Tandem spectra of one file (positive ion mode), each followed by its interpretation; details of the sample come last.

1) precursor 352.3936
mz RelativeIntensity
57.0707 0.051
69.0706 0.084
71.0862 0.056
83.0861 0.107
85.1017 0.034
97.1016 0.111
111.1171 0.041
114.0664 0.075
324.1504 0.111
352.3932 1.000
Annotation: Best ion formula, uncertain: C24H50N+. It comes off at 5.8 min.
Peak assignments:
- 352.3932 C24H50N+ (precursor)
- 111.1171 C8H15+
- 97.1016 C7H13+
- 85.1017 C6H13+
- 83.0861 C6H11+
- 71.0862 C5H11+
- 69.0706 C5H9+
- 57.0707 C4H9+
Ranked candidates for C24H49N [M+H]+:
- CCCCCCCCCCCCCCC=CCCCCCCCCN (in silico), p=11%
- something else, p=89%

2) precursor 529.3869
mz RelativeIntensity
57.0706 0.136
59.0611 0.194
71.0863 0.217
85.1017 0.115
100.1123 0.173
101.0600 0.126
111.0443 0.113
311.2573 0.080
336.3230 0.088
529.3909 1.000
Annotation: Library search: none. No formula scored well. By mass alone: 111.0443 C6H7O2+, 101.0600 C5H9O2+, 100.1123 C6H14N+, 85.1017 C6H13+. It comes off at 5.8 min.

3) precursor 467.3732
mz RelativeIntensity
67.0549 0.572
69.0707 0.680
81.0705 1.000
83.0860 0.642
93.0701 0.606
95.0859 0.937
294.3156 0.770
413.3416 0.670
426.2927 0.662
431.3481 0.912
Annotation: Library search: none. No formula scored well. By mass alone: 95.0859 C7H11+, 93.0701 C7H9+, 83.0860 C6H11+, 81.0705 C6H9+, 67.0549 C5H7+. It comes off at 5.8 min.

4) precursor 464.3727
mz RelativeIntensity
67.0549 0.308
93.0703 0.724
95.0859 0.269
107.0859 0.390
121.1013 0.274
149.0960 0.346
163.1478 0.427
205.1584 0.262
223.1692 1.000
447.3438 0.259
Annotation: Best ion formula, uncertain: C28H50NO4+. It comes off at 5.8 min.
Peak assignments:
- 223.1692 C14H23O2+
- 205.1584 C14H21O+
- 163.1478 C12H19+
- 149.0960 C10H13O+
- 121.1013 C9H13+
- 107.0859 C8H11+
- 95.0859 C7H11+
- 93.0703 C7H9+
- 67.0549 C5H7+

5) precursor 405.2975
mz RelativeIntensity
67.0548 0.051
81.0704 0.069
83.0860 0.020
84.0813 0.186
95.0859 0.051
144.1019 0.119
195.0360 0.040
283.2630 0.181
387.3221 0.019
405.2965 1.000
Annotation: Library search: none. No formula scored well. By mass alone: 144.1019 C7H14NO2+, 95.0859 C7H11+, 84.0813 C5H10N+, 83.0860 C6H11+, 81.0704 C6H9+, 67.0548 C5H7+. Possible markers: 84.0813 (lysine or pipecolate immonium). It comes off at 5.8 min.

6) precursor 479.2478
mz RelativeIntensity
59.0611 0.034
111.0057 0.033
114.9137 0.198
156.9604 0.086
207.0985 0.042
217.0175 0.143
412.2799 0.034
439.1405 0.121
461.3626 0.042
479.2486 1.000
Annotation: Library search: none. No formula scored well. By mass alone: 59.0611 C2H7N2+. It comes off at 5.8 min.

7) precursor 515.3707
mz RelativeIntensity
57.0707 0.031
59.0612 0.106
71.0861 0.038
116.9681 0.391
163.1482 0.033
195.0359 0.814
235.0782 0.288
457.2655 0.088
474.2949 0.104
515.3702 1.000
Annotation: Best ion formula, uncertain: C30H52NaO5+. Another ion of the same compound would help confirm this. Much of the strong signal is not assigned to this ion. It comes off at 5.7 min.

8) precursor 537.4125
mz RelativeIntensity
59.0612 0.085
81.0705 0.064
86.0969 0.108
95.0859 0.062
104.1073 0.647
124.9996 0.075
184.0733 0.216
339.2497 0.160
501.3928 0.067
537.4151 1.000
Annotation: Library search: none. No formula scored well. Losses from the precursor: 2 H2O to 501.3928. By mass alone: 104.1073 C5H14NO+, 95.0859 C7H11+, 86.0969 C5H12N+, 81.0705 C6H9+. Possible markers: 104.1073 (choline). It comes off at 5.7 min.

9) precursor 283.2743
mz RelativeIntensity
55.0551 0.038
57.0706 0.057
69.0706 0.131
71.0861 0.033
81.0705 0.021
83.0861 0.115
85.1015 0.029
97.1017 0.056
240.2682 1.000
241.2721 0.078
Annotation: Likely formula C17H34N2O ([M+H]+, ion C17H35N2O+). It comes off at 5.8 min.

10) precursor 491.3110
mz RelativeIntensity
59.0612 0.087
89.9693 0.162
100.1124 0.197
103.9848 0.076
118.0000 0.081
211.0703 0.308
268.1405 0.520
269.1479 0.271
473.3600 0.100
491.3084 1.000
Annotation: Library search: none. No formula scored well. By mass alone: 100.1124 C6H14N+. It comes off at 5.8 min.

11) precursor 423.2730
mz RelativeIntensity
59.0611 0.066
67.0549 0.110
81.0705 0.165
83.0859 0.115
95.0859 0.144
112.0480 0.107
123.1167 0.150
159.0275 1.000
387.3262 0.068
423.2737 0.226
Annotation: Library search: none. No formula scored well. By mass alone: 123.1167 C9H15+, 95.0859 C7H11+, 83.0859 C6H11+, 81.0705 C6H9+, 67.0549 C5H7+, 59.0611 C2H7N2+. It comes off at 5.8 min.

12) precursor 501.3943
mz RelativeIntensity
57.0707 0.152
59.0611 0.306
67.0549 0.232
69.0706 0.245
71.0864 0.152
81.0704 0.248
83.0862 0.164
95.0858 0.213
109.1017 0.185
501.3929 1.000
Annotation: Ion formula C32H53O4+; adduct and structure open. It comes off at 5.8 min.
Peak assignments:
- 501.3929 C32H53O4+ (precursor)
- 109.1017 C8H13+
- 95.0858 C7H11+
- 83.0862 C6H11+
- 81.0704 C6H9+
- 71.0864 C5H11+
- 69.0706 C5H9+
- 67.0549 C5H7+
- 57.0707 C4H9+

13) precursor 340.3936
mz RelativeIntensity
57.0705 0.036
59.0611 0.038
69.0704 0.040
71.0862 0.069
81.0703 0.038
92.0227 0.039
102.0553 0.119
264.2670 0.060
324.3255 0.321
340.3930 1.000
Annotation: Best ion formula, uncertain: C23H50N+. This scan alone may not settle the call. It comes off at 5.8 min.

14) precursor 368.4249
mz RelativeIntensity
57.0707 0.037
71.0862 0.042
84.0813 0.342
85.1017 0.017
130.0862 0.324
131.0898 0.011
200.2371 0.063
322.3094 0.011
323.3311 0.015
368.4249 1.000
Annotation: Likely formula C25H53N ([M+H]+, ion C25H54N+). It comes off at 5.8 min.

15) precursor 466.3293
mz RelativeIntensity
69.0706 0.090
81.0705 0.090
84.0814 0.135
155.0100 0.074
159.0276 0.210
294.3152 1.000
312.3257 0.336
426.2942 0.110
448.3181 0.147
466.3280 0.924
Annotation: Ion formula C23H49NO6P+; adduct and structure open. It comes off at 5.7 min.

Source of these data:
Organism or sample type: Homo sapiens
MS platform: Q-Exactive MS
Study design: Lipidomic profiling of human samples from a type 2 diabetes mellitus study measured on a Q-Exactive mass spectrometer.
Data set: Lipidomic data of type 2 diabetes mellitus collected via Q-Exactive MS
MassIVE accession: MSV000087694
